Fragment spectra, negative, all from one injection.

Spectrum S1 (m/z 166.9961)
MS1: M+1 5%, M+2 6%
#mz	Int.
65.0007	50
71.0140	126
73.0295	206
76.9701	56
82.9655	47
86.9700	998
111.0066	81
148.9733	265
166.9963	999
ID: Tentatively Alpha-ketoglutaric acid, O=C(O)CCC(=O)C(=O)O (C5H6O5, [M+Na-2H]-). This ion alone may not settle the call. tR 6.7 min. CE 77.
Peak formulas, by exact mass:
- 166.9963 C5H4NaO5- precursor
- 111.0066 C3H4NaO3-
- 86.9700 NaO4-
- 71.0140 C3H3O2-
- 65.0007 C2H2NaO-

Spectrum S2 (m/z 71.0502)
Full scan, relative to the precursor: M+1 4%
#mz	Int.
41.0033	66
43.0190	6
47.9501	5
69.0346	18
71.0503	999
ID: Likely formula C4H8O ([M-H]-, ion C4H7O-). tR 6.7 min. CE 77.
Peak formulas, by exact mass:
- 71.0503 C4H7O- precursor
- 43.0190 C2H3O-
- 41.0033 C2HO-

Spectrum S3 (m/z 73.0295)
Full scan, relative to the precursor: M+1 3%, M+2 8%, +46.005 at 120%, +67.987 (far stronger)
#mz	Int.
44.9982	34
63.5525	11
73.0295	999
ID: The ion is C3H5O2-. This scan alone may not settle the call. tR 6.7 min. CE 77.
Chance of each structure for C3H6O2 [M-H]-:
- propionate, CCC(=O)O, p=0.10
- Hydroxyacetone, CC(=O)CO, p=0.04
- Methyl acetate, COC(C)=O, p=0.03
- none of these, p=0.83
Peak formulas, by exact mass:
- 73.0295 C3H5O2- precursor
- 44.9982 CHO2-

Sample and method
Sample origin: Mus musculus
MS platform: Thermo orbitrap exploris 240
Sample metadata: genotype: control (empty vector); material: differentiated brown adipocytes; treatment: unlabeled BCAA; chromatography: HILIC; ACQUITY UPLC BEH Amide (100 × 2.1mm, 1.7um)
Dataset: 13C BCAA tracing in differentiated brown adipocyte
